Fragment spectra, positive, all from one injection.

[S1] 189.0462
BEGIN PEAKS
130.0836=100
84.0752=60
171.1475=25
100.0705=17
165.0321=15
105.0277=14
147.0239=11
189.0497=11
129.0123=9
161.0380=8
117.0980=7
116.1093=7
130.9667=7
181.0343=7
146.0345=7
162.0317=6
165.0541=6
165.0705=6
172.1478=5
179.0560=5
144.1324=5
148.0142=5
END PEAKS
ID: Probably not a sample metabolite as such: magnesium adduct ion, MgC3H9N4O4+. This scan alone may not settle the call. RT = 0.2 min

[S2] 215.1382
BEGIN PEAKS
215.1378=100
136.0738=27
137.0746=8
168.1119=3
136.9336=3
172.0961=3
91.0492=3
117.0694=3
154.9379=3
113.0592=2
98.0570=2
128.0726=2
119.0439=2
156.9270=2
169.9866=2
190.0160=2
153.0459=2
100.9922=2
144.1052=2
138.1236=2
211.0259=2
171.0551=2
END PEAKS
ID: Formula candidates: C10H19N2O3+ 0.08. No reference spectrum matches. RT = 0.4 min

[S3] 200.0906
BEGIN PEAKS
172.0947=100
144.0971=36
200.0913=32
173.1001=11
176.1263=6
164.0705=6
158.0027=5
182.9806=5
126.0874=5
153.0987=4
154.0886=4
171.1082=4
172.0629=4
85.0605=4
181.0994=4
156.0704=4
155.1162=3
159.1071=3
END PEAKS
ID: Best ion formula, uncertain: C9H14NO4+. RT = 0.5 min.
Assigned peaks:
- 200.0913 C9H14NO4+ (precursor)
- 172.0947 C8H14NO3+ loss of CO
- 164.0705 C9H10NO2+ loss of 2 H2O

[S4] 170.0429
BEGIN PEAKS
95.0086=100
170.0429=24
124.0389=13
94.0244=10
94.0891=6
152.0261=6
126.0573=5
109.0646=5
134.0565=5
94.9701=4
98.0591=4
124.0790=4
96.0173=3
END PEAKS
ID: Best ion formula, uncertain: C7H8NO4+. This scan alone may not settle the call. Much of the strong signal is not assigned to this ion. RT = 0.7 min

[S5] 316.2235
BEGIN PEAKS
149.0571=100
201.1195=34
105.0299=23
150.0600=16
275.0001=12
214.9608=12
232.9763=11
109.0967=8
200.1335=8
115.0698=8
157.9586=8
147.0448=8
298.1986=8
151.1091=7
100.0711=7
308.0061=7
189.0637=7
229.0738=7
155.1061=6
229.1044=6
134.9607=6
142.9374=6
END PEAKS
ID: Best ion formula, uncertain: C15H30N3O4+. This spectrum alone may not be enough to confirm it. RT = 1.1 min.
Assigned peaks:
- 155.1061 C9H15O2+
- 147.0448 C9H7O2+
- 105.0299 C2H5N2O3+

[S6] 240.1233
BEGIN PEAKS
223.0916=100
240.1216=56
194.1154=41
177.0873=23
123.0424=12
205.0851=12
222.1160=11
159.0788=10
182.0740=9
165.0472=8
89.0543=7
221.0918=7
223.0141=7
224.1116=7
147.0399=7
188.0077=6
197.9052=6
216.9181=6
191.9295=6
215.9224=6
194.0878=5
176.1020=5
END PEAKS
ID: Ion C12H18NO4+, likely [M+H]+ of C12H17NO4; structure open. RT = 1.6 min

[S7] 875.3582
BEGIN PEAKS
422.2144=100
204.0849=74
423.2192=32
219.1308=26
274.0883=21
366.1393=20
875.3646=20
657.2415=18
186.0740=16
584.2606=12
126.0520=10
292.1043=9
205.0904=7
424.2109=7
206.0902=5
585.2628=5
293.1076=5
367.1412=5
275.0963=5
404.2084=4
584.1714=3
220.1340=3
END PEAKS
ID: Best ion formula, uncertain: C34H59N4O22+. RT = 1.7 min.
Assigned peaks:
- 875.3646 C34H59N4O22+ (precursor)
- 584.2606 C23H42N3O14+
- 424.2109 C25H30NO5+
- 219.1308 C9H19N2O4+
- 204.0849 C8H14NO5+

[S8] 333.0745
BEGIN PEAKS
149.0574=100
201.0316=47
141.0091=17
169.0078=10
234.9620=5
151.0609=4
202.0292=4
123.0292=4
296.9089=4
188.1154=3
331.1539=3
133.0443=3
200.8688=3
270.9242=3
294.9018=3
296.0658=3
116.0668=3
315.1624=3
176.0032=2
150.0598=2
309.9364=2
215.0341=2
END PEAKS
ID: Mass differences fit C5H8O4 to 201.0316. Formula candidates: C12H17N2O7S+ 0.13. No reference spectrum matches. RT = 1.8 min

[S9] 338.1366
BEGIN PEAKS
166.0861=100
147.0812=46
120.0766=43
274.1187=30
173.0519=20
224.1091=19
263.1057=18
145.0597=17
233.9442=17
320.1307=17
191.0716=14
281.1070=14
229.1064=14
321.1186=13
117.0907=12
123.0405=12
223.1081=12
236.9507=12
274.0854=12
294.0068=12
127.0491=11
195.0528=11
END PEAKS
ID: Ion C15H20N3O6+, likely [M+H]+ of C15H19N3O6; structure open. This scan alone may not settle the call. RT = 1.9 min.
Assigned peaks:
- 274.1187 C14H16N3O3+ loss of CH2O2 + H2O
- 229.1064 C11H17O5+
- 223.1081 C11H15N2O3+
- 195.0528 C12H7N2O+
- 166.0861 C9H12NO2+
- 147.0812 C10H11O+
- 145.0597 C5H9N2O3+
- 127.0491 C5H7N2O2+
- 123.0405 C2H7N2O4+
- 120.0766 C3H10N3O2+
- 117.0907 C6H13O2+
Candidates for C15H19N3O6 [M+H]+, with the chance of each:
- Asp-Gly-Phe, NC(CC(=O)O)C(=O)NCC(=O)NC(Cc1ccccc1)C(=O)O (28%)
- Gly-Asp-Phe, NCC(=O)NC(CC(=O)O)C(=O)NC(Cc1ccccc1)C(=O)O (3%)
- other (69%)

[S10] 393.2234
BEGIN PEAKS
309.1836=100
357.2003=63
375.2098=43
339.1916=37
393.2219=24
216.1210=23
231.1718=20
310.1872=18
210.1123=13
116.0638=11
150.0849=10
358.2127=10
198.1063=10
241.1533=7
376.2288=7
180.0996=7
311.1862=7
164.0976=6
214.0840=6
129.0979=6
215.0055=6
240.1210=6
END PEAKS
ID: Best ion formula, uncertain: C22H33O6+. This spectrum alone may not be enough to confirm it. RT = 2.0 min

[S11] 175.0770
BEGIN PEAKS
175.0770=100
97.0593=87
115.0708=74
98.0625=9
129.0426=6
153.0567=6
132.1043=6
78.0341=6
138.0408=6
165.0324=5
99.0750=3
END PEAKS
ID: Best ion formula, uncertain: C8H15O2S+. Another ion of the same compound would help confirm this. Much of the strong signal is not assigned to this ion. RT = 2.2 min

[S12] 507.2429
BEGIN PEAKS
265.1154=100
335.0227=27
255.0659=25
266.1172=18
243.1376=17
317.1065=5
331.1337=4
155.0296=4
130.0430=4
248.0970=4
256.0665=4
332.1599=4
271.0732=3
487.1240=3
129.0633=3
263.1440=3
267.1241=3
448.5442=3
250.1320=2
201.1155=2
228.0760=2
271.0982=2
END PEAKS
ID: Best ion formula, uncertain: C22H36N4NaO8+. This scan alone may not settle the call. RT = 2.3 min.
Assigned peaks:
- 243.1376 C16H19O2+

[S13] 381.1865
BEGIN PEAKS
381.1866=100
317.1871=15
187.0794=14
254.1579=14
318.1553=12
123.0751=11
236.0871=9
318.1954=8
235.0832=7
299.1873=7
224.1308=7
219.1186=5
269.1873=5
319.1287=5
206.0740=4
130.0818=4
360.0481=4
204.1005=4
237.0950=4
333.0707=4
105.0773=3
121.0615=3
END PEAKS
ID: Formula candidates: C16H33N2O4S2+ 0.09. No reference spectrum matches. RT = 2.3 min

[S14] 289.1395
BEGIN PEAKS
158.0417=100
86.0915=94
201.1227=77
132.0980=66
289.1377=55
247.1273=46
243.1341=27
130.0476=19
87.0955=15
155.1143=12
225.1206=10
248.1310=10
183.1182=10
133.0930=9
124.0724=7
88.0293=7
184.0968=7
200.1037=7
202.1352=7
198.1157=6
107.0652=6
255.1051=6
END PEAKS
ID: Ion C12H21N2O6+, likely [M+H]+ of C12H20N2O6; structure open. RT = 2.3 min

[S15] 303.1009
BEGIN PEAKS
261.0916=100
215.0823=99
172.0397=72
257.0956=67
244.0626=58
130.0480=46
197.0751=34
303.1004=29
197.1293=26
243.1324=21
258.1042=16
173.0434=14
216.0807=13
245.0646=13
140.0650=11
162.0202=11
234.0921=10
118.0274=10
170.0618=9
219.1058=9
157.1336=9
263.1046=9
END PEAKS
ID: Ion C12H19N2O5S+, likely [M+H]+ of C12H18N2O5S; structure open. RT = 2.3 min.
Assigned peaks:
- 303.1004 C12H19N2O5S+ (precursor)
- 261.0916 C10H17N2O4S+ loss of C2H2O
- 257.0956 C11H17N2O3S+ loss of CH2O2
- 244.0626 C10H14NO4S+ loss of C2H5NO
- 243.1324 C11H19N2O4+ loss of COS
- 219.1058 C10H19O3S+ loss of C2N2O2
- 197.1293 C10H17N2O2+
- 197.0751 C9H13N2OS+
- 172.0397 C10H6NO2+
- 170.0618 C8H12NOS+
- 162.0202 C5H8NO3S+
- 157.1336 C8H17N2O+
- 130.0480 C5H8NO3+
- 118.0274 C7H4NO+
Candidates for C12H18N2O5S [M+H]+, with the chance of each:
- CCCN1C(=O)CC(SCC(NC(C)=O)C(=O)O)C1=O (in silico) (11%)
- other (89%)

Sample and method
Species: Homo sapiens
Instrument: maXis
Clinical group: healthy
Material: urine
Title: DrugMetabolism
Tags: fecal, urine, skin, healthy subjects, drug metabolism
